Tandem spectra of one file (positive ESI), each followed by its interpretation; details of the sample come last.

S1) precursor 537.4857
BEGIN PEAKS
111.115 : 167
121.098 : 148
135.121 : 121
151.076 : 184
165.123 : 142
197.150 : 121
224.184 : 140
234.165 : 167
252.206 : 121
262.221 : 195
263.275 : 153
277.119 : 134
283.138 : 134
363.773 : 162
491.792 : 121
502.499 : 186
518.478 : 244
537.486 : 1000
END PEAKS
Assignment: Best ion formula, uncertain: C34H65O4+. This ion alone may not settle the call. Some main peaks are unassigned, so the spectrum may be mixed. tR 9.5 min.

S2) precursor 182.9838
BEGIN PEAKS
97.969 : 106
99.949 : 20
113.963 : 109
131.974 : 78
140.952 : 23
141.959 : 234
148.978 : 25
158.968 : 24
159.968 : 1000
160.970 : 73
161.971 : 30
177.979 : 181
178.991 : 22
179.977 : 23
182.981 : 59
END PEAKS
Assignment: Likely inorganic or metal-containing ion. Estimated probability 0.80. tR 10.0 min.

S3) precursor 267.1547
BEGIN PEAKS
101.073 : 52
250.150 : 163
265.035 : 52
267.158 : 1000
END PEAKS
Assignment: Composition C13H24NaO4+; not identified further. This scan alone may not settle the call. tR 9.9 min.

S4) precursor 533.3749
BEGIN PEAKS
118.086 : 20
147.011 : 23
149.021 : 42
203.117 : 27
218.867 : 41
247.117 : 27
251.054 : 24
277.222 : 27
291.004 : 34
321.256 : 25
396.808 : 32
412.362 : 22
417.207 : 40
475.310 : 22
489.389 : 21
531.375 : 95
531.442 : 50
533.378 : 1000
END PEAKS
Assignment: Mass differences fit CO2 to 489.389. Low-mass fragments fit 118.086 C5H12NO2+. Formula: undetermined. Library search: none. tR 8.6 min.

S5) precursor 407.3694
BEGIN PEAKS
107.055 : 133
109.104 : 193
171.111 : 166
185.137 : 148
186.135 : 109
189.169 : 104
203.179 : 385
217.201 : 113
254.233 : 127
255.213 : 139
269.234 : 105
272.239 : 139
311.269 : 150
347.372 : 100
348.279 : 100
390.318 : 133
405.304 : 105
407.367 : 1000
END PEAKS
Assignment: Best ion formula, uncertain: C30H47+. This scan alone may not settle the call. Some main peaks are unassigned, so the spectrum may be mixed. tR 9.0 min.

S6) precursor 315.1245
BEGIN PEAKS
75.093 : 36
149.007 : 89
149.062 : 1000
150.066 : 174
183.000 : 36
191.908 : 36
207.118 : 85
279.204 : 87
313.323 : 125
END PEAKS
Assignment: Best ion formula, uncertain: C18H19O5+. This scan alone may not settle the call. Some main peaks are unassigned, so the spectrum may be mixed. tR 8.7 min.

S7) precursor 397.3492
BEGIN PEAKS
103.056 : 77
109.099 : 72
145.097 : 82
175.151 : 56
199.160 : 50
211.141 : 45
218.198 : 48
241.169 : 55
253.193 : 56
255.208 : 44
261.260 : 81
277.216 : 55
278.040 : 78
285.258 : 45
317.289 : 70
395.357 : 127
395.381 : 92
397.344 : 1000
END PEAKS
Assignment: Best ion formula, uncertain: C28H45O+. This scan alone may not settle the call. tR 9.5 min.

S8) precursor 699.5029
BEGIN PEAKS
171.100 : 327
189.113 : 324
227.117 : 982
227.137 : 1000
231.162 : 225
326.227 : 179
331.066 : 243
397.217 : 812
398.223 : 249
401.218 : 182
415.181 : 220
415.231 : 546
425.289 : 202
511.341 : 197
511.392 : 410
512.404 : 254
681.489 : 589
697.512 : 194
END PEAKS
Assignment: Tentative formulas, best first: C40H67N4O6+ (score 0.19, explains 89%). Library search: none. tR 8.6 min.

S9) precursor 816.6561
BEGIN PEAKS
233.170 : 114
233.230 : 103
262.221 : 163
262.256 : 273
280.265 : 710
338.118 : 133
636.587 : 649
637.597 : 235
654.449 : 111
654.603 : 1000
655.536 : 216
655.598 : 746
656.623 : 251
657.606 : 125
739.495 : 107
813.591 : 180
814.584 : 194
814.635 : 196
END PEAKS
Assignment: Probably HexCer 40:1;O4, C46H89NO10, as [M+H]+. Estimated probability 0.74. tR 9.8 min.
Annotated peaks: m/z 657.606 C40H81O6+ | m/z 656.623 C40H82NO5+ | m/z 655.598 C44H79O3+ | m/z 654.603 C40H80NO5+ | m/z 637.597 C44H77O2+ | m/z 636.587 C40H78NO4+ | m/z 280.265 C18H34NO+

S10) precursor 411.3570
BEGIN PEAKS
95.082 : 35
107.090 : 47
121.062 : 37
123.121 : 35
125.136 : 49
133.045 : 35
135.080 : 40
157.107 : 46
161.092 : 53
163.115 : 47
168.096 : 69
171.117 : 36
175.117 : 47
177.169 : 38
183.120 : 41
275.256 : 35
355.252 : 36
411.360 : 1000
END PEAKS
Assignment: Best ion formula, uncertain: C29H47O+. This scan alone may not settle the call. tR 9.6 min.

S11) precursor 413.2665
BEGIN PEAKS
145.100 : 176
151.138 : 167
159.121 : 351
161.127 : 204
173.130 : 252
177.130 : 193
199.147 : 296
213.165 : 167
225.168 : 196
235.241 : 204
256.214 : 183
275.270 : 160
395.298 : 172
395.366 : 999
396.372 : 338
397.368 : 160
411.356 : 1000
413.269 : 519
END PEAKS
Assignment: Best ion formula, uncertain: C24H38NaO4+. This scan alone may not settle the call. Some main peaks are unassigned, so the spectrum may be mixed. tR 8.4 min.

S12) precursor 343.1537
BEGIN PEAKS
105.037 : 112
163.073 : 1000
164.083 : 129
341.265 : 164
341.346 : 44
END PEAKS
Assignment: Composition C20H23O5+; not identified further. This scan alone may not settle the call. Some main peaks are unassigned, so the spectrum may be mixed. tR 9.2 min.

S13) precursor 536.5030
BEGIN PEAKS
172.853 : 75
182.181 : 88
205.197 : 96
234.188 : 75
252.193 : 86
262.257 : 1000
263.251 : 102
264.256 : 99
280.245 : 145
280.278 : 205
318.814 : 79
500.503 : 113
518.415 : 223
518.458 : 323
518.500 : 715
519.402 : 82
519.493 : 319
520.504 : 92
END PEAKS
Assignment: Composition C34H66NO3+; not identified further. Some main peaks are unassigned, so the spectrum may be mixed. tR 9.5 min.

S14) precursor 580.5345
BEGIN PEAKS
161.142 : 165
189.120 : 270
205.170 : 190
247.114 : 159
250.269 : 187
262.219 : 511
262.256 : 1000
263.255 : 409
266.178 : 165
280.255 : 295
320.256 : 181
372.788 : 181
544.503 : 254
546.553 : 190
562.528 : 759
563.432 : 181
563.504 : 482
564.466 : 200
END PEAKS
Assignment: Best ion formula, uncertain: C36H70NO4+. This scan alone may not settle the call. tR 9.7 min.

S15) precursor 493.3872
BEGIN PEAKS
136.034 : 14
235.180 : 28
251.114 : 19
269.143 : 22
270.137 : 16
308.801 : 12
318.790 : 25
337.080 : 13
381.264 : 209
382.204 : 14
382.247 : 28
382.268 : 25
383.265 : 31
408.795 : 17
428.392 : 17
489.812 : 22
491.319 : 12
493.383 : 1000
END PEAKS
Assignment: Ion C28H54NaO5+, likely [M+Na]+ of C28H54O5; structure open. This scan alone may not settle the call. Estimated probability 0.73. tR 9.5 min.
Annotated peaks: m/z 493.383 C28H54NaO5+ (precursor) | m/z 381.264 C20H38NaO5+
Possible structures for C28H54O5 [M+Na]+ (probability): 2-ethylhexyl 6-[6-(2-ethylhexoxy)-6-oxohexoxy]hexanoate, CCCCC(CC)COC(=O)CCCCCOCCCCCC(=O)OCC(CC)CCCC: 15% | other: 85%

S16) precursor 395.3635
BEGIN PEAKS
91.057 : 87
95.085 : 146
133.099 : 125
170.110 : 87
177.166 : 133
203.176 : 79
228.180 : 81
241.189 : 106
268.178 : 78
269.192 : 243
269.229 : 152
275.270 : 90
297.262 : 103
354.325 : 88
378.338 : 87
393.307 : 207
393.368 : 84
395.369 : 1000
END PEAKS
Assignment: Mass differences fit NH3 to 378.338. Formula: undetermined. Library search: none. tR 9.0 min.

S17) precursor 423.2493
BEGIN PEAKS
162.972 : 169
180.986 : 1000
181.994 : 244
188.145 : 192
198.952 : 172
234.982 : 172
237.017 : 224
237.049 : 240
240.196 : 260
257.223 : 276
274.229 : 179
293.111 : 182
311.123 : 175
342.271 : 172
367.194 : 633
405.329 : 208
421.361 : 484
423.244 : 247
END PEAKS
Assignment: Best ion formula, uncertain: C20H40O7P+. This scan alone may not settle the call. Some main peaks are unassigned, so the spectrum may be mixed. tR 8.9 min.

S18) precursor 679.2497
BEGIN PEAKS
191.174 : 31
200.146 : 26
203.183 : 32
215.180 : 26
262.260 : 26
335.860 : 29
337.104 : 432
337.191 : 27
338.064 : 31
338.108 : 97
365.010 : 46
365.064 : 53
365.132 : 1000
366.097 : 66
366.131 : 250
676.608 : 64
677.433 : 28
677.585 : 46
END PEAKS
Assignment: Formula: undetermined. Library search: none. tR 9.8 min.

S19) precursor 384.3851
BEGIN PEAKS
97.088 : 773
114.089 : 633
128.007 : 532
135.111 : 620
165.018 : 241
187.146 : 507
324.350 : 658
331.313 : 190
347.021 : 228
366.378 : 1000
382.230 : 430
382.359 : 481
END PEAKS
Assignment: Best ion formula, uncertain: C24H50NO2+. This scan alone may not settle the call. tR 9.0 min.

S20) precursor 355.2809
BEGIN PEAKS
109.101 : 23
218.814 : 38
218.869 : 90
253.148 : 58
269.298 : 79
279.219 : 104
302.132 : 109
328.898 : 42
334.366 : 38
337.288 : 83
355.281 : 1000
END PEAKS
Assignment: Best ion formula, uncertain: C21H39O4+. This scan alone may not settle the call. tR 9.1 min.

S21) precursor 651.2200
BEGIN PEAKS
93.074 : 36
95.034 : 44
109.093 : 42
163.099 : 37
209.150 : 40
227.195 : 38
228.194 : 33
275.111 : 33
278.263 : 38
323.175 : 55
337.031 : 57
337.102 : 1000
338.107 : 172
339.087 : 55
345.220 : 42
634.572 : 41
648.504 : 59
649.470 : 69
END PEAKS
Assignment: Composition C36H36NaO10+; not identified further. This scan alone may not settle the call. Estimated probability 0.95. tR 9.1 min.
Annotated peaks: m/z 95.034 C2H7O4+

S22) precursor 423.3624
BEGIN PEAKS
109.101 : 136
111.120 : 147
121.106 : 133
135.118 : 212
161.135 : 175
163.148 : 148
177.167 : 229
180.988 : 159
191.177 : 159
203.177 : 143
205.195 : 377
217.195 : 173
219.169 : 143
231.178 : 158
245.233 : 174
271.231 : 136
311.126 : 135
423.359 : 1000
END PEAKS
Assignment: Best ion formula, uncertain: C30H47O+. tR 8.3 min.

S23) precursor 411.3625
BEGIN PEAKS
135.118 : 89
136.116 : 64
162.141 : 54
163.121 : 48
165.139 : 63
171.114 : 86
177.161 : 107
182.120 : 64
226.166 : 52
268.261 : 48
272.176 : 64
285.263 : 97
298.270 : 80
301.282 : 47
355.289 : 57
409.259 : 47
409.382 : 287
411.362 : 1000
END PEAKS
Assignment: Best ion formula, uncertain: C29H47O+. This scan alone may not settle the call. tR 9.2 min.

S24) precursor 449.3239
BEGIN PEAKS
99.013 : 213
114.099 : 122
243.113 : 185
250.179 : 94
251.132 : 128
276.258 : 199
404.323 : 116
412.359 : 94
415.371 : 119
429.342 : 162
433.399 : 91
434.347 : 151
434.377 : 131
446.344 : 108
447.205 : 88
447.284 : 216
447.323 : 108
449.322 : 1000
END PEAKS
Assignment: Composition C25H46NaO5+; not identified further. This ion alone may not settle the call. tR 8.2 min.

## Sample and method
Species: Homo sapiens
MS platform: maXis
Preparation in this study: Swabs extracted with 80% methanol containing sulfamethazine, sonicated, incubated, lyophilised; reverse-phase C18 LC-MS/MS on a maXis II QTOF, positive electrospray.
This injection: extract: 80% methanol; method: reverse phase C18, positive ESI, maXis II; material: skin swab; treatment: decomposition of donor body outdoors; clinical group: deceased
Data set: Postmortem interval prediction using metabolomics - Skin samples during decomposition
